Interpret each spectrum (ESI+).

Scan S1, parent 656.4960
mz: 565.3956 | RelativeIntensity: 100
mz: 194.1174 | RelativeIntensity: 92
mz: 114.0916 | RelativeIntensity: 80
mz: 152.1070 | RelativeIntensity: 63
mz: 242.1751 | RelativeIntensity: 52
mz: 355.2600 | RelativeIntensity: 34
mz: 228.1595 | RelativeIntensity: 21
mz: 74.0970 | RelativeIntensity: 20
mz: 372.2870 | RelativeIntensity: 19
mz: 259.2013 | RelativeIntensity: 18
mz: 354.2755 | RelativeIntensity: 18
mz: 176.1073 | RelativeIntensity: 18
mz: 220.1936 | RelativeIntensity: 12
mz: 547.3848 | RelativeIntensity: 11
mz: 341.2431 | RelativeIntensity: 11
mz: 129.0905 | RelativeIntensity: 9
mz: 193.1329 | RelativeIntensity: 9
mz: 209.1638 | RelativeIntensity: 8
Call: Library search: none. No formula scored well. Fragments with one fitting formula: 152.1070 C9H14NO+, 114.0916 C6H12NO+, 74.0970 C4H12N+. RT = 316 s

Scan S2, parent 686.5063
mz: 114.0916 | RelativeIntensity: 100 | id: C6H12NO+
mz: 228.1602 | RelativeIntensity: 47 | id: C12H22NO3+
mz: 341.2435 | RelativeIntensity: 28 | id: C18H33N2O4+
mz: 454.3256 | RelativeIntensity: 28 | id: C19H44N5O7+
mz: 613.4191 | RelativeIntensity: 23 | id: C31H57N4O8+ (loss of C4H11N)
mz: 209.1637 | RelativeIntensity: 13 | id: C10H19N5+•
mz: 74.0968 | RelativeIntensity: 11 | id: C4H12N+
mz: 245.1853 | RelativeIntensity: 8
mz: 358.2685 | RelativeIntensity: 8
mz: 340.2599 | RelativeIntensity: 7 | id: C18H34N3O3+
mz: 96.0808 | RelativeIntensity: 6 | id: C6H10N+
mz: 227.1743 | RelativeIntensity: 6
mz: 148.8838 | RelativeIntensity: 5
mz: 482.3204 | RelativeIntensity: 5 | id: C20H44N5O8+
mz: 414.2539 | RelativeIntensity: 5
Call: Ion formula probably C35H68N5O8+. This scan alone may not settle the call. RT = 319 s

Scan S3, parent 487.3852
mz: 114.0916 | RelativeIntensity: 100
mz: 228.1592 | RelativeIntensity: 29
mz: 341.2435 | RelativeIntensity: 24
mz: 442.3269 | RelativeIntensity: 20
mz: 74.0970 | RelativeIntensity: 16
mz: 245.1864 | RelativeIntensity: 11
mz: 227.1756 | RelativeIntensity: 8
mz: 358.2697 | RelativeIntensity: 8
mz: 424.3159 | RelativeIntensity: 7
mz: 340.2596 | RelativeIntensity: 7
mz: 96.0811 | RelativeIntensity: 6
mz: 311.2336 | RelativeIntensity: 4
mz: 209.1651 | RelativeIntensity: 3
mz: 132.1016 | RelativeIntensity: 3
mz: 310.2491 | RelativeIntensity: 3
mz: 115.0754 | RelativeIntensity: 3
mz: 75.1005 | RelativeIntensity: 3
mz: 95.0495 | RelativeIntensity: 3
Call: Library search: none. Tentative formulas, best first: C25H51N4O5+ 0.10. Fragments with one fitting formula: 114.0916 C6H12NO+, 96.0811 C6H10N+, 74.0970 C4H12N+. RT = 320 s

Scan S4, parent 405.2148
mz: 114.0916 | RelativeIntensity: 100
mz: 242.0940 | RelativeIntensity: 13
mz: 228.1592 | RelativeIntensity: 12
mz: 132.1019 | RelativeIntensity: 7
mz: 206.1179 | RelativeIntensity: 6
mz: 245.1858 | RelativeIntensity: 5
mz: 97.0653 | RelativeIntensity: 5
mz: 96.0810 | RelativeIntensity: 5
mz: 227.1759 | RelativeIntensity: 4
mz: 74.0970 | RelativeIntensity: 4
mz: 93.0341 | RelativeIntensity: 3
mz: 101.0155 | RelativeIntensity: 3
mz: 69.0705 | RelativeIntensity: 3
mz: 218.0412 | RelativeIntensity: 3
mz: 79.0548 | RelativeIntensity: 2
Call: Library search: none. No formula scored well. Fragments with one fitting formula: 132.1019 C6H14NO2+, 114.0916 C6H12NO+. RT = 320 s

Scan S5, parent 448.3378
mz: 74.0970 | RelativeIntensity: 100 | id: C4H12N+
mz: 96.0812 | RelativeIntensity: 96 | id: C6H10N+
mz: 343.2229 | RelativeIntensity: 84
mz: 198.1124 | RelativeIntensity: 66 | id: C10H16NO3+
mz: 114.0916 | RelativeIntensity: 34 | id: C6H12NO+
mz: 146.1171 | RelativeIntensity: 14 | id: C7H16NO2+
mz: 129.0908 | RelativeIntensity: 13 | id: C7H13O2+
mz: 57.0705 | RelativeIntensity: 10 | id: C4H9+
mz: 69.0704 | RelativeIntensity: 8 | id: C5H9+
mz: 311.1945 | RelativeIntensity: 7
mz: 343.1799 | RelativeIntensity: 7
mz: 242.1744 | RelativeIntensity: 4
mz: 448.3367 | RelativeIntensity: 4 | id: C22H46N3O6+ (precursor)
mz: 72.0044 | RelativeIntensity: 4
mz: 239.1038 | RelativeIntensity: 4
mz: 428.1054 | RelativeIntensity: 4
mz: 283.0981 | RelativeIntensity: 4
mz: 95.0862 | RelativeIntensity: 4
Call: Ion formula probably C22H46N3O6+. Another ion of the same compound would help confirm this. RT = 321 s

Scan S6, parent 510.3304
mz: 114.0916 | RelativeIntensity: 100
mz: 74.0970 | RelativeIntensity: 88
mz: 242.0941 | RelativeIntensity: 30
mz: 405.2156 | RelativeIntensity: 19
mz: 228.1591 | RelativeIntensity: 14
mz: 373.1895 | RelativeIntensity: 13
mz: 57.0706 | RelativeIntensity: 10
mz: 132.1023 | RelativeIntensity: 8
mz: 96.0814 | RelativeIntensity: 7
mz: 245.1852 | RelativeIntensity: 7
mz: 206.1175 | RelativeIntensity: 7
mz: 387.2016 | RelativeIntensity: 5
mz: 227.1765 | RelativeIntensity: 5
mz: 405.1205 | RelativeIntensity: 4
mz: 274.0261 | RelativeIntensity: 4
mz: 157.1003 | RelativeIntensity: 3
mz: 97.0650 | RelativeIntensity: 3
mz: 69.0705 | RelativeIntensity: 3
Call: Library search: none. No formula scored well. Fragments with one fitting formula: 132.1023 C6H14NO2+, 114.0916 C6H12NO+, 96.0814 C6H10N+, 74.0970 C4H12N+. RT = 321 s

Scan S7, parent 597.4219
mz: 114.0915 | RelativeIntensity: 100 | id: C6H12NO+
mz: 228.1594 | RelativeIntensity: 48 | id: C12H22NO3+
mz: 208.1330 | RelativeIntensity: 38 | id: C12H18NO2+
mz: 96.0811 | RelativeIntensity: 35 | id: C6H10N+
mz: 74.0969 | RelativeIntensity: 24 | id: C4H12N+
mz: 341.2431 | RelativeIntensity: 22
mz: 95.0494 | RelativeIntensity: 21 | id: C6H7O+
mz: 220.8183 | RelativeIntensity: 16
mz: 565.3913 | RelativeIntensity: 15
mz: 340.2588 | RelativeIntensity: 11
mz: 245.1845 | RelativeIntensity: 9
mz: 194.1176 | RelativeIntensity: 9 | id: C11H16NO2+
mz: 227.1757 | RelativeIntensity: 9 | id: C12H23N2O2+
mz: 209.1642 | RelativeIntensity: 7
mz: 358.2711 | RelativeIntensity: 6 | id: C18H36N3O4+
mz: 67.0546 | RelativeIntensity: 6 | id: C5H7+
mz: 152.1081 | RelativeIntensity: 6 | id: C9H14NO+
mz: 452.3079 | RelativeIntensity: 6
Call: Ion formula probably C31H57N4O7+. RT = 321 s

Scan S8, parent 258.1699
mz: 194.1175 | RelativeIntensity: 100 | id: C11H16NO2+ (loss of C2H8O2)
mz: 152.1069 | RelativeIntensity: 79 | id: C9H14NO+
mz: 114.0916 | RelativeIntensity: 45 | id: C6H12NO+
mz: 71.0498 | RelativeIntensity: 28 | id: C4H7O+
mz: 176.1069 | RelativeIntensity: 25 | id: C11H14NO+ (loss of C2H10O3)
mz: 146.1175 | RelativeIntensity: 19 | id: C7H16NO2+
mz: 226.1437 | RelativeIntensity: 16 | id: C12H20NO3+ (loss of CH4O)
mz: 69.0705 | RelativeIntensity: 10 | id: C5H9+
mz: 98.0604 | RelativeIntensity: 10 | id: C5H8NO+
mz: 110.0603 | RelativeIntensity: 9 | id: C6H8NO+
mz: 129.0911 | RelativeIntensity: 7 | id: C7H13O2+
mz: 96.0812 | RelativeIntensity: 6 | id: C6H10N+
mz: 166.1227 | RelativeIntensity: 5 | id: C10H16NO+ (loss of C3H8O3)
mz: 97.0652 | RelativeIntensity: 3
mz: 258.1705 | RelativeIntensity: 3 | id: C13H24NO4+ (precursor)
mz: 184.1332 | RelativeIntensity: 2
Call: Likely formula C13H23NO4 ([M+H]+, ion C13H24NO4+). Class: Fatty Acyls. RT = 321 s

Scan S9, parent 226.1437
mz: 152.1069 | RelativeIntensity: 100 | id: C9H14NO+ (loss of C3H6O2)
mz: 194.1174 | RelativeIntensity: 42 | id: C11H16NO2+ (loss of CH4O)
mz: 176.1069 | RelativeIntensity: 23 | id: C11H14NO+ (loss of CH6O2)
mz: 110.0602 | RelativeIntensity: 16 | id: C6H8NO+
mz: 98.0604 | RelativeIntensity: 14 | id: C5H8NO+
mz: 69.0705 | RelativeIntensity: 7 | id: C5H9+
mz: 166.1226 | RelativeIntensity: 6 | id: C10H16NO+ (loss of C2H4O2)
mz: 82.0656 | RelativeIntensity: 3
mz: 97.0651 | RelativeIntensity: 3
mz: 79.0548 | RelativeIntensity: 3
mz: 124.1121 | RelativeIntensity: 3
mz: 96.0812 | RelativeIntensity: 3
mz: 131.0854 | RelativeIntensity: 2
Call: Likely formula C12H19NO3 ([M+H]+, ion C12H20NO3+). RT = 322 s

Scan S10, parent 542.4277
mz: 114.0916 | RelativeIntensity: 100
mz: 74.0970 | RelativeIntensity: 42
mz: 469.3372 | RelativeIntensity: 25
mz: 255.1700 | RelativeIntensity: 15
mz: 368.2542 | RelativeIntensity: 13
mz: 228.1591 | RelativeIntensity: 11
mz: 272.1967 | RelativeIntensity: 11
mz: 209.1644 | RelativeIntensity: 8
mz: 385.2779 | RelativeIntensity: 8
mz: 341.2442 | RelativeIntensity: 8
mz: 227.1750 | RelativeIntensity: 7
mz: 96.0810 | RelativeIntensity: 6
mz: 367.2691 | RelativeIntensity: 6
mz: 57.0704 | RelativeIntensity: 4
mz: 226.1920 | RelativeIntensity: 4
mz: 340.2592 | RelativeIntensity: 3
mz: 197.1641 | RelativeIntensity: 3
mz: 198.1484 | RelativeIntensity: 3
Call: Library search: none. No formula scored well. Fragments with one fitting formula: 114.0916 C6H12NO+, 96.0810 C6H10N+, 74.0970 C4H12N+. RT = 322 s

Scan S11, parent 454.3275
mz: 210.1487 | RelativeIntensity: 100 | id: C12H20NO2+
mz: 192.1381 | RelativeIntensity: 50 | id: C12H18NO+
mz: 228.1593 | RelativeIntensity: 42 | id: C12H22NO3+
mz: 114.0916 | RelativeIntensity: 39 | id: C6H12NO+
mz: 454.3272 | RelativeIntensity: 27 | id: C24H44N3O5+ (precursor)
mz: 209.1647 | RelativeIntensity: 22 | id: C12H21N2O+
mz: 74.0970 | RelativeIntensity: 17 | id: C4H12N+
mz: 96.0812 | RelativeIntensity: 15 | id: C6H10N+
mz: 126.0915 | RelativeIntensity: 11 | id: C7H12NO+
mz: 245.1859 | RelativeIntensity: 9 | id: C12H25N2O3+
mz: 322.2487 | RelativeIntensity: 7
mz: 436.3173 | RelativeIntensity: 6 | id: C24H42N3O4+ (loss of H2O)
mz: 227.1752 | RelativeIntensity: 6 | id: C12H23N2O2+
mz: 182.1540 | RelativeIntensity: 5 | id: C11H20NO+
mz: 69.0704 | RelativeIntensity: 4
mz: 323.2312 | RelativeIntensity: 3
mz: 98.0969 | RelativeIntensity: 3
mz: 132.1020 | RelativeIntensity: 3
Call: Likely formula C24H43N3O5 ([M+H]+, ion C24H44N3O5+). RT = 323 s.
Chance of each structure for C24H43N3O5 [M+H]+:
- O=C1CCCCCNC(=O)CCCCCOC(=O)CCCCCNC(=O)CCCCCN1 (in silico) 0.10
- something else 0.90

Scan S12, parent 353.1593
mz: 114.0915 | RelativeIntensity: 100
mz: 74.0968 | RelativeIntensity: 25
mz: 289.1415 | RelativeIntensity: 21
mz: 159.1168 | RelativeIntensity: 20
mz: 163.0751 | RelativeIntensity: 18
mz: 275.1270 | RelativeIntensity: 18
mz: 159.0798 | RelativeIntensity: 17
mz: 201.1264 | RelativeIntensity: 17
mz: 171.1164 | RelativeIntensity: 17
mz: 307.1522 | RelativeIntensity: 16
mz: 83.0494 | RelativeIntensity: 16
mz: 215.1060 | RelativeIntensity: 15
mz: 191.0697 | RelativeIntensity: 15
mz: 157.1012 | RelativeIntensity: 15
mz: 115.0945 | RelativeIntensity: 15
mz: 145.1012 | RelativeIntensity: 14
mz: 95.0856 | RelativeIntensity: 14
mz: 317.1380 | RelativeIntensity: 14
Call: Ion formula C18H25O7+; adduct and structure open. This scan alone may not settle the call. RT = 323 s

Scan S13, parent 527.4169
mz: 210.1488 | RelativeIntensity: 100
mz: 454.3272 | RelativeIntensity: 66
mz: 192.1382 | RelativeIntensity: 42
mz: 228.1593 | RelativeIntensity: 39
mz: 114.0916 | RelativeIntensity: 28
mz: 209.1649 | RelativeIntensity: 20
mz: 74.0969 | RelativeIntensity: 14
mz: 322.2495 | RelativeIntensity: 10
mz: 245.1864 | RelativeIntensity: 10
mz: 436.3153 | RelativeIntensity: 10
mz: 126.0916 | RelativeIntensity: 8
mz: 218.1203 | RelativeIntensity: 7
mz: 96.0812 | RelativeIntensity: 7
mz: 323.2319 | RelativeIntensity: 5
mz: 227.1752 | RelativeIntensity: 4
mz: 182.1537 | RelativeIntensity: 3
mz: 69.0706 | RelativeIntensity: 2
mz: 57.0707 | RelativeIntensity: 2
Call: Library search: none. No formula scored well. Fragments with one fitting formula: 126.0916 C7H12NO+, 114.0916 C6H12NO+, 96.0812 C6H10N+, 74.0969 C4H12N+. RT = 324 s

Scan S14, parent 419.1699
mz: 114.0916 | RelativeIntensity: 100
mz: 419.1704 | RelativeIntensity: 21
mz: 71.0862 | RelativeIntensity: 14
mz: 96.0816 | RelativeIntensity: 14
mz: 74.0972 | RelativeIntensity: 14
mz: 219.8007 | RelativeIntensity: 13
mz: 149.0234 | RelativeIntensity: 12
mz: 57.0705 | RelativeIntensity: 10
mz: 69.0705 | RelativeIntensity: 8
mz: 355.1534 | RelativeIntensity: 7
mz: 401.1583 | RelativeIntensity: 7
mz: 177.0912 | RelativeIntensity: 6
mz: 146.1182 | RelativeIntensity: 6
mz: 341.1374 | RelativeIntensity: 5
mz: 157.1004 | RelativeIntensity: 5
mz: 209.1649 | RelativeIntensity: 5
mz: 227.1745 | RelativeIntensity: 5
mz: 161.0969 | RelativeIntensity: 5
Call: Ion formula probably C22H27O8+. Another ion of the same compound would help confirm this. Some main peaks are unassigned, so the spectrum may be mixed. RT = 324 s

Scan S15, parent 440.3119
mz: 74.0970 | RelativeIntensity: 100 | id: C4H12N+
mz: 114.0916 | RelativeIntensity: 59 | id: C6H12NO+
mz: 182.1178 | RelativeIntensity: 14 | id: C10H16NO2+
mz: 208.1343 | RelativeIntensity: 11 | id: C12H18NO2+
mz: 59.0497 | RelativeIntensity: 8 | id: C3H7O+
mz: 422.2684 | RelativeIntensity: 8
mz: 57.0704 | RelativeIntensity: 7 | id: C4H9+
mz: 288.1942 | RelativeIntensity: 7
mz: 96.0810 | RelativeIntensity: 7 | id: C6H10N+
mz: 222.1118 | RelativeIntensity: 7
mz: 164.1069 | RelativeIntensity: 6 | id: C10H14NO+
mz: 132.1020 | RelativeIntensity: 5 | id: C6H14NO2+
mz: 243.1714 | RelativeIntensity: 5 | id: C12H23N2O3+
mz: 225.1612 | RelativeIntensity: 5 | id: C12H21N2O2+
mz: 69.0705 | RelativeIntensity: 4 | id: C5H9+
mz: 303.3205 | RelativeIntensity: 4
mz: 242.1744 | RelativeIntensity: 4
mz: 98.0604 | RelativeIntensity: 4
Call: Ion formula probably C23H42N3O5+. RT = 324 s

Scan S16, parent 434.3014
mz: 74.0970 | RelativeIntensity: 100 | id: C4H12N+
mz: 230.1172 | RelativeIntensity: 50
mz: 212.1067 | RelativeIntensity: 19 | id: C14H14NO+
mz: 146.0596 | RelativeIntensity: 17 | id: C9H8NO+
mz: 361.2119 | RelativeIntensity: 14 | id: C20H29N2O4+ (loss of C4H11N)
mz: 57.0704 | RelativeIntensity: 11 | id: C4H9+
mz: 114.0913 | RelativeIntensity: 10 | id: C6H12NO+
mz: 229.1334 | RelativeIntensity: 9 | id: C14H17N2O+
mz: 134.0599 | RelativeIntensity: 8 | id: C8H8NO+
mz: 194.1172 | RelativeIntensity: 8 | id: C11H16NO2+
mz: 202.1233 | RelativeIntensity: 3
mz: 362.6522 | RelativeIntensity: 3
mz: 303.3416 | RelativeIntensity: 3
mz: 109.0644 | RelativeIntensity: 3
mz: 230.9462 | RelativeIntensity: 3
mz: 92.9274 | RelativeIntensity: 3
mz: 80.0062 | RelativeIntensity: 3
Call: Ion formula probably C24H40N3O4+. Another ion of the same compound would help confirm this. RT = 329 s

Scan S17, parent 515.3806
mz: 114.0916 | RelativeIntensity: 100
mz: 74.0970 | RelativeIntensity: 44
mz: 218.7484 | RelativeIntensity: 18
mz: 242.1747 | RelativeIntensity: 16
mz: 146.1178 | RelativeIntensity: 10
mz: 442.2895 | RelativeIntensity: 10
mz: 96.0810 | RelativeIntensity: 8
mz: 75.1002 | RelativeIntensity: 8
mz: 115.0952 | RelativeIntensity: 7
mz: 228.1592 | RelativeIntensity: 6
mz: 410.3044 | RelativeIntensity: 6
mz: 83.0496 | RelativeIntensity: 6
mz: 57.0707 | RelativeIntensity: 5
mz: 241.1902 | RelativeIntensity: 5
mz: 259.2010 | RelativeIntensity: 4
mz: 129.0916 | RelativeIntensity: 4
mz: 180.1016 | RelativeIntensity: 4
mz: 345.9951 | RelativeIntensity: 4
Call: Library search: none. No formula scored well. Fragments with one fitting formula: 146.1178 C7H16NO2+, 114.0916 C6H12NO+, 96.0810 C6H10N+, 83.0496 C5H7O+, 74.0970 C4H12N+. RT = 329 s

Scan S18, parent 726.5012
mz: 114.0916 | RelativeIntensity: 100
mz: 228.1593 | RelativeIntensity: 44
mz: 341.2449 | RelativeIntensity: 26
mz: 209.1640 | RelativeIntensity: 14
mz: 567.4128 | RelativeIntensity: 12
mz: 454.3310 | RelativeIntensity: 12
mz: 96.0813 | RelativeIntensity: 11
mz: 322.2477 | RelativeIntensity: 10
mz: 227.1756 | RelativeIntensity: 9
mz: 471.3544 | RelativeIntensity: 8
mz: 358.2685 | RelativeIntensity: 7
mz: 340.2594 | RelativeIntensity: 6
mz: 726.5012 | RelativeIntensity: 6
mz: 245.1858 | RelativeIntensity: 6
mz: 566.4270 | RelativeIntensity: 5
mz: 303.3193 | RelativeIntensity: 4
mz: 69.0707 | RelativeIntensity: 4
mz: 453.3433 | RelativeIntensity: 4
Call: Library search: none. No formula scored well. Fragments with one fitting formula: 114.0916 C6H12NO+, 96.0813 C6H10N+. RT = 332 s

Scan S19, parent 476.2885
mz: 114.0915 | RelativeIntensity: 100 | id: C6H12NO+
mz: 228.1592 | RelativeIntensity: 23 | id: C12H22NO3+
mz: 341.2432 | RelativeIntensity: 12
mz: 245.1857 | RelativeIntensity: 7 | id: C12H25N2O3+
mz: 227.1751 | RelativeIntensity: 7 | id: C12H23N2O2+
mz: 96.0812 | RelativeIntensity: 4 | id: C6H10N+
mz: 132.1019 | RelativeIntensity: 4 | id: C6H14NO2+
mz: 74.0970 | RelativeIntensity: 4
mz: 209.1646 | RelativeIntensity: 3
mz: 476.2882 | RelativeIntensity: 3 | id: C23H43ClN3O5+ (precursor)
mz: 340.2589 | RelativeIntensity: 3
mz: 113.1077 | RelativeIntensity: 3
mz: 69.0705 | RelativeIntensity: 2
mz: 231.1252 | RelativeIntensity: 2
mz: 458.2770 | RelativeIntensity: 2
Call: Ion formula probably C23H43ClN3O5+. RT = 332 s.
Chance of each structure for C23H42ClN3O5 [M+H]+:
- O=C(O)CCCCCNC(=O)CCCCCNC(=O)CCCCCNC(=O)CCCCCl (in silico) 0.15
- something else 0.85

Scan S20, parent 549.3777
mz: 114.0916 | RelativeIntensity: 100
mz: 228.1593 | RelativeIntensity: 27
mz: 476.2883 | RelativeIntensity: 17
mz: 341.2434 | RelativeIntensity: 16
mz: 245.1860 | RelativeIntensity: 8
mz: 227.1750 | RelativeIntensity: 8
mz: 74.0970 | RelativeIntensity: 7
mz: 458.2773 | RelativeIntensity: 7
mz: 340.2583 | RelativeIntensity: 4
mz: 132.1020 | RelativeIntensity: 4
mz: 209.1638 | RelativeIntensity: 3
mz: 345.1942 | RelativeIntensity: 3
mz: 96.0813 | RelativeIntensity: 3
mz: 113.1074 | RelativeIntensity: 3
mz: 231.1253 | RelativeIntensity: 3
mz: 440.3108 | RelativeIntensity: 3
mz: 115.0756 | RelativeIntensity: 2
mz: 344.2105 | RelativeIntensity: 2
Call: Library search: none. No formula scored well. Fragments with one fitting formula: 114.0916 C6H12NO+, 74.0970 C4H12N+. RT = 332 s

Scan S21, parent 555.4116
mz: 114.0916 | RelativeIntensity: 100 | id: C6H12NO+
mz: 228.1593 | RelativeIntensity: 27 | id: C12H22NO3+
mz: 482.3213 | RelativeIntensity: 19
mz: 74.0971 | RelativeIntensity: 19 | id: C4H12N+
mz: 341.2424 | RelativeIntensity: 15
mz: 96.0808 | RelativeIntensity: 8 | id: C6H10N+
mz: 227.1750 | RelativeIntensity: 8
mz: 209.1643 | RelativeIntensity: 7
mz: 454.3261 | RelativeIntensity: 7
mz: 242.1745 | RelativeIntensity: 7
mz: 224.1275 | RelativeIntensity: 6
mz: 245.1853 | RelativeIntensity: 5
mz: 358.2715 | RelativeIntensity: 4 | id: C18H36N3O4+
mz: 453.3389 | RelativeIntensity: 4
mz: 555.4090 | RelativeIntensity: 4 | id: C29H55N4O6+ (precursor)
mz: 75.1002 | RelativeIntensity: 4
mz: 464.3117 | RelativeIntensity: 4
mz: 69.0703 | RelativeIntensity: 3
Call: Likely formula C29H54N4O6 ([M+H]+, ion C29H55N4O6+). RT = 332 s.
Chance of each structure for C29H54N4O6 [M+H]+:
- CCCCC(=O)NCCCCCC(=O)NCCCCCC(=O)NCCCCCC(=O)NCCCCCC(=O)O (in silico) 0.16
- something else 0.84

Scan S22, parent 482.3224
mz: 114.0916 | RelativeIntensity: 100 | id: C6H12NO+
mz: 74.0970 | RelativeIntensity: 82 | id: C4H12N+
mz: 242.1750 | RelativeIntensity: 29 | id: C13H24NO3+
mz: 224.1281 | RelativeIntensity: 17 | id: C12H18NO3+
mz: 482.3217 | RelativeIntensity: 17 | id: C25H44N3O6+ (precursor)
mz: 259.2015 | RelativeIntensity: 14 | id: C13H27N2O3+
mz: 96.0814 | RelativeIntensity: 12 | id: C6H10N+
mz: 146.1174 | RelativeIntensity: 11 | id: C7H16NO2+
mz: 206.1177 | RelativeIntensity: 10 | id: C12H16NO2+
mz: 57.0706 | RelativeIntensity: 8 | id: C4H9+
mz: 464.3109 | RelativeIntensity: 7
mz: 129.0907 | RelativeIntensity: 7 | id: C7H13O2+
mz: 69.0703 | RelativeIntensity: 7 | id: C5H9+
mz: 228.1590 | RelativeIntensity: 6
mz: 83.0494 | RelativeIntensity: 6 | id: C5H7O+
mz: 241.1905 | RelativeIntensity: 6
mz: 111.0441 | RelativeIntensity: 5 | id: C6H7O2+
mz: 97.0648 | RelativeIntensity: 3
Call: Likely formula C25H43N3O6 ([M+H]+, ion C25H44N3O6+). RT = 332 s

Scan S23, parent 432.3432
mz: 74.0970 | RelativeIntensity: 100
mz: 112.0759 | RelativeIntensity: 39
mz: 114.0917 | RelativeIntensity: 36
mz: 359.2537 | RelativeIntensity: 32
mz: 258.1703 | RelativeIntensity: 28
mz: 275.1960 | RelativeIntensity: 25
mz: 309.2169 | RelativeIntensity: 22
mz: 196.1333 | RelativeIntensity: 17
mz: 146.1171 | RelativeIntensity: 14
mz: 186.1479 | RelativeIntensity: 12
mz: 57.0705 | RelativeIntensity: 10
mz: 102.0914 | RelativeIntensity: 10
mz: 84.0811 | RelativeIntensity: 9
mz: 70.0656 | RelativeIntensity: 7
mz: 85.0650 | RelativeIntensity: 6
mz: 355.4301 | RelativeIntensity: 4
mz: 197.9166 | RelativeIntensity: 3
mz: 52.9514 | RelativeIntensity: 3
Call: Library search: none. Tentative formulas, best first: C22H46N3O5+ 0.20. Fragments with one fitting formula: 114.0917 C6H12NO+, 112.0759 C6H10NO+, 102.0914 C5H12NO+, 85.0650 C5H9O+, 84.0811 C5H10N+, 74.0970 C4H12N+, 70.0656 C4H8N+, 57.0705 C4H9+. RT = 333 s

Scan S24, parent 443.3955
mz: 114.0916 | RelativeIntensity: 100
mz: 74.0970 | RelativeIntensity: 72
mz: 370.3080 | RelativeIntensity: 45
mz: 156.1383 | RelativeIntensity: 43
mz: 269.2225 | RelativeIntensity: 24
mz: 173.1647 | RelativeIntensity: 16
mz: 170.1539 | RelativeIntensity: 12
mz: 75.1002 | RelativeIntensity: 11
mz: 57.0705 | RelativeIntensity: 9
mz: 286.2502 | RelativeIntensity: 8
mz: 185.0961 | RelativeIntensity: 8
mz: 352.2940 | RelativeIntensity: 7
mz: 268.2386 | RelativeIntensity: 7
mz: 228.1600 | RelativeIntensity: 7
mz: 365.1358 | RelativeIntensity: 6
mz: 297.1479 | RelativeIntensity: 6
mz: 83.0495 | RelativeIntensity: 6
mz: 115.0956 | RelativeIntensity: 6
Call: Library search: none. Tentative formulas, best first: C24H51N4O3+ 0.18. Fragments with one fitting formula: 156.1383 C9H18NO+, 114.0916 C6H12NO+, 83.0495 C5H7O+, 74.0970 C4H12N+, 57.0705 C4H9+. RT = 333 s

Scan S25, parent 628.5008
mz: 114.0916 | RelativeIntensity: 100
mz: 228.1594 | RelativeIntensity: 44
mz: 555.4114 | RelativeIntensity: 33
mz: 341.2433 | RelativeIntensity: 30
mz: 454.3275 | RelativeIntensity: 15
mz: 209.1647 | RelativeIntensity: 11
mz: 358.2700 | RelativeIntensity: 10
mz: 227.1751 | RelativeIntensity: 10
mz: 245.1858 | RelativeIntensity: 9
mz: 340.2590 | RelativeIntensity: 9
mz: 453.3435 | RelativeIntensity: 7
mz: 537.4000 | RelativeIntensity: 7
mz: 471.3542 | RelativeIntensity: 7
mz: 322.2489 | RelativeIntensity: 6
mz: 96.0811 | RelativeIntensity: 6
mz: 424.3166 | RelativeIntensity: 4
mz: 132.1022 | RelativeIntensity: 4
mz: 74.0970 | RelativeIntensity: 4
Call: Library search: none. No formula scored well. Fragments with one fitting formula: 114.0916 C6H12NO+, 96.0811 C6H10N+. RT = 335 s

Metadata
Source given for the study: environmental samples
MS platform: Q Exactive
Study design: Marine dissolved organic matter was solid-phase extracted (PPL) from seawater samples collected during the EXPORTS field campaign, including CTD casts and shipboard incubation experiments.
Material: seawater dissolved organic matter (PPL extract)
Time: start (T0)
Depth: 5m
Setting: shipboard incubation experiment
Method: LC-MS/MS positive mode, Q Exactive
Title: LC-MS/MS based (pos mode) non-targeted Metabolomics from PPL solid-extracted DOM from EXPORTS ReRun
